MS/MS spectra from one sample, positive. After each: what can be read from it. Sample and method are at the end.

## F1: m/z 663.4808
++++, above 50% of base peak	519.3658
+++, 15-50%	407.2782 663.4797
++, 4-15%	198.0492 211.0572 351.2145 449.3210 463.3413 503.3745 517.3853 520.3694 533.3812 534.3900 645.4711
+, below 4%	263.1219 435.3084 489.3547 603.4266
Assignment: Neutral losses: H2O to 645.4711. Best ion formula, uncertain: C37H68NaO8+. A better scan would help confirm this. Estimated probability 0.82. Eluted at 902 s.
Candidates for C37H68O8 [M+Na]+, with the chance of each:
  [3-octanoyloxy-2,2-bis(octanoyloxymethyl)propyl] octanoate, CCCCCCCC(=O)OCC(COC(=O)CCCCCCC)(COC(=O)CCCCCCC)COC(=O)CCCCCCC, p=0.10
  CC(C)CCCCC(=O)OCC(COC(=O)CCCCC(C)C)(COC(=O)CCCCC(C)C)COC(=O)CCCCC(C)C, p=0.07
  CCCCC(CC)C(=O)OCC(COC(=O)C(CC)CCCC)(COC(=O)C(CC)CCCC)COC(=O)C(CC)CCCC, p=0.06
  CCCCCCCCCCCC(=O)OCC(COC(=O)CCCCCC)(COC(=O)CCCCCCC)COC(=O)CC(C)C, p=0.04
  other, p=0.73

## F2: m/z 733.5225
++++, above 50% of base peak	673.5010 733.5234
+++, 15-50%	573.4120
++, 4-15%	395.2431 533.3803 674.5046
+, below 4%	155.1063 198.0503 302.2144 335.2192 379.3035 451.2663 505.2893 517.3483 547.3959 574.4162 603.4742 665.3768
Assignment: Neutral losses: C2H4O2 to 673.5010. Fragments: 573.4120 C33H58NaO6+, 533.3803 C30H54NaO6+, 395.2431 C22H35O6+. Best ion formula, uncertain: C41H74NaO9+. Estimated probability 0.51. Eluted at 907 s.

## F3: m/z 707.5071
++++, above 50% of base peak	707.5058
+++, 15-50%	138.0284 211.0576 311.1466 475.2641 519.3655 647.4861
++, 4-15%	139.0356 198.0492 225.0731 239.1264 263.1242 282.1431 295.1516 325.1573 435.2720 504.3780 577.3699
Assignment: Neutral losses: C2H4O2 to 647.4861. Eluted at 885 s.

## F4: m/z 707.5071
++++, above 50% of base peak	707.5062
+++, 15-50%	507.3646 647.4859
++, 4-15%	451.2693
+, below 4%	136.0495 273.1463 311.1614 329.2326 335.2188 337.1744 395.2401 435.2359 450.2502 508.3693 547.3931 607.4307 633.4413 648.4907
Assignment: Neutral losses: C2H4O2 to 647.4859. Eluted at 908 s.

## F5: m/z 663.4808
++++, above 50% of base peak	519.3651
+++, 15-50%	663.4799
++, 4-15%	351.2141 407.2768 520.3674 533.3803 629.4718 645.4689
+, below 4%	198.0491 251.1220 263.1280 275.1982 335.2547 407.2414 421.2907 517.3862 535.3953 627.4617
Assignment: Best ion formula, uncertain: C37H68NaO8+. A better scan would help confirm this. Estimated probability 0.82. Eluted at 903 s.
Candidates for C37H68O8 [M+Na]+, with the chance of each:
  [3-octanoyloxy-2,2-bis(octanoyloxymethyl)propyl] octanoate, CCCCCCCC(=O)OCC(COC(=O)CCCCCCC)(COC(=O)CCCCCCC)COC(=O)CCCCCCC, p=0.10
  CC(C)CCCCC(=O)OCC(COC(=O)CCCCC(C)C)(COC(=O)CCCCC(C)C)COC(=O)CCCCC(C)C, p=0.07
  CCCCC(CC)C(=O)OCC(COC(=O)C(CC)CCCC)(COC(=O)C(CC)CCCC)COC(=O)C(CC)CCCC, p=0.06
  CCCCCCCCCCCC(=O)OCC(COC(=O)CCCCCC)(COC(=O)CCCCCCC)COC(=O)CC(C)C, p=0.04
  other, p=0.73

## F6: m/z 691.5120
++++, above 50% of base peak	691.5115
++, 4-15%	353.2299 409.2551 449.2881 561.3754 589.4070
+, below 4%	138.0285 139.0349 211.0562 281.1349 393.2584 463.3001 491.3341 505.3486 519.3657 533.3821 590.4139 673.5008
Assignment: Neutral losses: H2O to 673.5008. Fragment formulas: 589.4070 C33H58NaO7+, 353.2299 C18H34NaO5+. Best ion formula, uncertain: C39H72NaO8+. Estimated probability 0.51. Eluted at 885 s.

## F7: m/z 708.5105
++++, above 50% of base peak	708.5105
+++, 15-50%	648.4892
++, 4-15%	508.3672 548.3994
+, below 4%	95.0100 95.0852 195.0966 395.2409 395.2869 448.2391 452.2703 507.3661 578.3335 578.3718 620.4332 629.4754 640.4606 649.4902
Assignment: Neutral losses: C2H4O2 to 648.4892. Best ion formula, uncertain: C39H72NaO9+. The selected precursor is its M+1 isotope peak. Eluted at 904 s.

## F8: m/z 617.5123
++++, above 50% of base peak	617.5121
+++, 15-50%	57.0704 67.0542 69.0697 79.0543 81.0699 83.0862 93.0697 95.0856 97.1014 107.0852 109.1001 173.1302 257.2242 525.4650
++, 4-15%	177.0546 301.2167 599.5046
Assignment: Best ion formula, uncertain: C37H70NaO5+. This spectrum alone may not be enough to confirm it. Estimated probability 0.63. Eluted at 900 s.

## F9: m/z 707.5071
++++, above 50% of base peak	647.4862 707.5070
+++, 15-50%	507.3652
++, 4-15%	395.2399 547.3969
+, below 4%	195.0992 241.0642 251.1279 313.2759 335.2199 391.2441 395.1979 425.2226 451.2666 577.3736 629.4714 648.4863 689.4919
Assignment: Neutral losses: C2H4O2 to 647.4862. Fragments: 507.3652 C28H52NaO6+, 395.2399 C20H36NaO6+. C39H72NaO9+; most likely C39H72O9 as [M+Na]+. No structure assigned. Estimated probability 0.83. Eluted at 907 s.

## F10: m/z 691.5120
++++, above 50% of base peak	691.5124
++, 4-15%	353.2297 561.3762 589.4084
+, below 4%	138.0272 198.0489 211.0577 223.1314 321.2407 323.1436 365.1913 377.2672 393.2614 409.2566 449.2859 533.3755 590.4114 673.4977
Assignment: Fragment formulas: 589.4084 C33H58NaO7+, 561.3762 C31H54NaO7+, 353.2297 C18H34NaO5+. Best ion formula, uncertain: C39H72NaO8+. Estimated probability 0.51. Eluted at 886 s.

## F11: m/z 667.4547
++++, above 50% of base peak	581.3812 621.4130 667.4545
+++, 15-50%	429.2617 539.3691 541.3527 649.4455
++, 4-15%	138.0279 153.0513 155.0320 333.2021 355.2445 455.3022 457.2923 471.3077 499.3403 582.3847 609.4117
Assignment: Neutral losses: C2H6O to 621.4130. Fragment formulas: 649.4455 C39H62NaO6+, 621.4130 C37H58NaO6+, 541.3527 C33H49O6+, 539.3691 C32H52NaO5+, 333.2021 C18H30NaO4+, 153.0513 C6H10NaO3+. C39H64NaO7+; most likely C39H64O7 as [M+Na]+. No structure assigned. Estimated probability 0.74. Eluted at 892 s.

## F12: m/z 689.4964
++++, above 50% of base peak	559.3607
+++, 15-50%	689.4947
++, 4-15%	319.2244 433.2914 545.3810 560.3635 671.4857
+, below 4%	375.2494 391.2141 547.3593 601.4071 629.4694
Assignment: Best ion formula, uncertain: C39H70NaO8+. Another ion of the same compound would help confirm this. Estimated probability 0.87. Eluted at 905 s.

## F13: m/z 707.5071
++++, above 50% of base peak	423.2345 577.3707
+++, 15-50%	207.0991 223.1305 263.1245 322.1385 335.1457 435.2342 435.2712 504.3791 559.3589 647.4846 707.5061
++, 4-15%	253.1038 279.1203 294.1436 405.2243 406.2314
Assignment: Neutral losses: C2H4O2 to 647.4846. Candidate ion formulas, none certain: C39H72NaO9+ 0.27. Eluted at 888 s.

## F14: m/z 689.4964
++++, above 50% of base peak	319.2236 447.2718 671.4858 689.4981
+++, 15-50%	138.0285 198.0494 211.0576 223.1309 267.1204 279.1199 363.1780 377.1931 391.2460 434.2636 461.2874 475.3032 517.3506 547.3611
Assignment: Neutral losses: H2O to 671.4858. Candidate ion formulas, none certain: C39H70NaO8+ 0.76. The first would be C39H70O8 as [M+Na]+. Under C39H70NaO8+: fragments: 671.4858 C39H68NaO7+, 447.2718 C24H40NaO6+, 319.2236 C18H32NaO3+. Eluted at 898 s.

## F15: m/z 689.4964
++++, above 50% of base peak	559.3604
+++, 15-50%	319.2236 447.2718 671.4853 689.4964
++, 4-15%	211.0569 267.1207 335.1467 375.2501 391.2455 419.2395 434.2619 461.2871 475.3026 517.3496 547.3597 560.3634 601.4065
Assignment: Neutral losses: H2O to 671.4853. Candidate ion formulas, none certain: C39H70NaO8+ 0.76. The first would be C39H70O8 as [M+Na]+. Under C39H70NaO8+: fragments: 559.3604 C31H52NaO7+, 447.2718 C24H40NaO6+. Eluted at 901 s.

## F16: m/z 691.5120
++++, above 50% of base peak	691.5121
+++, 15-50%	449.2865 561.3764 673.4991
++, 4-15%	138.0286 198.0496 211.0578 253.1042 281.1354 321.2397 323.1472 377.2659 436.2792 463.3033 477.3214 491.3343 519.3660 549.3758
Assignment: Neutral losses: H2O to 673.4991. Candidate ion formulas, none certain: C39H72NaO8+ 0.44. Eluted at 892 s.

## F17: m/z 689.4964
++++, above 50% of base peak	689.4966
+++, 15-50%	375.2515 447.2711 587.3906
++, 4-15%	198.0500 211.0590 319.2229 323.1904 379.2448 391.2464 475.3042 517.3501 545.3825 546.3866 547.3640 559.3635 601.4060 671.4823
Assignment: No confident match or formula. Eluted at 892 s.

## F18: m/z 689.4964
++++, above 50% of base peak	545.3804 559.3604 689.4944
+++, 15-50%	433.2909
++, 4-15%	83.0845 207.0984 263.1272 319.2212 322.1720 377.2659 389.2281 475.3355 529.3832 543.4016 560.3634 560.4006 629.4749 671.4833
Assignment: Neutral losses: H2O to 671.4833, C2H4O2 to 629.4749. Best ion formula, uncertain: C39H70NaO8+. Another ion of the same compound would help confirm this. Estimated probability 0.87. Eluted at 907 s.

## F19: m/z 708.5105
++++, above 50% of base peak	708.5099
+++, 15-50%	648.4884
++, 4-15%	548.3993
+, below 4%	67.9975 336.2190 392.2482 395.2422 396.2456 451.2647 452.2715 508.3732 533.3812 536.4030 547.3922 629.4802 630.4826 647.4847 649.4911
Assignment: Neutral losses: C2H4O2 to 648.4884. Best ion formula, uncertain: C39H72NaO9+. The selected precursor is its M+1 isotope peak. Eluted at 904 s.

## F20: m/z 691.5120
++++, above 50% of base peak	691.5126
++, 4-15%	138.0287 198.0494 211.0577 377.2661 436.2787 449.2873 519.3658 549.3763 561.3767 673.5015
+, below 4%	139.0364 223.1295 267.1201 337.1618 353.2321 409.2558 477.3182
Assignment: Neutral losses: H2O to 673.5015. Candidate ion formulas, none certain: C39H72NaO8+ 0.76. The first would be C39H72O8 as [M+Na]+. Under C39H72NaO8+: assigned ions: 673.5015 C39H70NaO7+, 561.3767 C31H54NaO7+, 549.3763 C30H54NaO7+, 449.2873 C24H42NaO6+, 377.2661 C21H38NaO4+, 211.0577 C8H12NaO5+. Eluted at 891 s.

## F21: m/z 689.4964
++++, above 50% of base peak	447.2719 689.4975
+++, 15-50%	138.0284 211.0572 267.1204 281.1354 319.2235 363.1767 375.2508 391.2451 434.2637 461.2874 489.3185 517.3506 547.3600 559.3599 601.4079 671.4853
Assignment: Neutral losses: H2O to 671.4853. Candidate ion formulas, none certain: C39H70NaO8+ 0.43. Eluted at 899 s.

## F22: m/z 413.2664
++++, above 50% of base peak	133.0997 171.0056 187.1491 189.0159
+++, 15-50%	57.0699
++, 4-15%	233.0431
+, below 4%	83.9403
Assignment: Main product ions: 189.0159 C8H6NaO4+, 57.0699 C4H9+. [M+Na]+ of C24H38O4; a weak lead is Dioctyl Phthalate, CCCCCCCCOC(=O)c1ccccc1C(=O)OCCCCCCCC or something close to it. Likely class: Benzene and substituted derivatives. Estimated probability 0.52. Eluted at 895 s.
Candidates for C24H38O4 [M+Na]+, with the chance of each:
  Dioctyl Phthalate, CCCCCCCCOC(=O)c1ccccc1C(=O)OCCCCCCCC, p=0.52
  Diisooctyl phthalate, CC(C)CCCCCOC(=O)c1ccccc1C(=O)OCCCCCC(C)C, p=0.05
  2-hexadecoxycarbonylbenzoic acid, CCCCCCCCCCCCCCCCOC(=O)c1ccccc1C(=O)O, p=0.04
  2-(8-butyldodecoxycarbonyl)benzoic acid, CCCCC(CCCC)CCCCCCCOC(=O)c1ccccc1C(=O)O, p=0.03
  other, p=0.36

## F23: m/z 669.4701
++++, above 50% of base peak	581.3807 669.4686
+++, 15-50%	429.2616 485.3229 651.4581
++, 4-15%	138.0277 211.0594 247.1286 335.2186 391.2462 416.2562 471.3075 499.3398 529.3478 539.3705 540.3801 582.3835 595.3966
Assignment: Neutral losses: H2O to 651.4581. Eluted at 910 s.

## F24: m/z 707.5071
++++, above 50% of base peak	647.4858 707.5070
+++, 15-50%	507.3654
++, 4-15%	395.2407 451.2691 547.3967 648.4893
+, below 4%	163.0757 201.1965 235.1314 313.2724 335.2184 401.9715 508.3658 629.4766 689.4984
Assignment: Neutral losses: C2H4O2 to 647.4858. Assigned ions: 547.3967 C31H56NaO6+, 395.2407 C20H36NaO6+. C39H72NaO9+; most likely C39H72O9 as [M+Na]+. No structure assigned. Estimated probability 0.82. Eluted at 906 s.

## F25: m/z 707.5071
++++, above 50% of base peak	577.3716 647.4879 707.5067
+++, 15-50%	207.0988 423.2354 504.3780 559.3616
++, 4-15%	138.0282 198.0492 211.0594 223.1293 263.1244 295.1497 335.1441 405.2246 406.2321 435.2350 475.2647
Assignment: No confident match or formula. Eluted at 886 s.

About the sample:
Species: Austrobuxus carunculatus
Study design: Ethyl acetate extract of Austrobuxus carunculatus fruit was analysed by data-dependent LC-MS/MS in positive ionisation mode for natural product profiling. No comparison groups are defined.
Preparation in this study: Fruit extracted with ethyl acetate; Agilent 6540 Q-TOF LC-MS/MS, DDA, positive ionisation.
Run details: material: fruit; extract: ethyl acetate; method: Agilent 6540 Q-TOF, DDA, positive mode
Project: Austrobuxus carunculatus submission
Keywords: Plant, Austrobuxus, Natural Product, Picrodendraceae
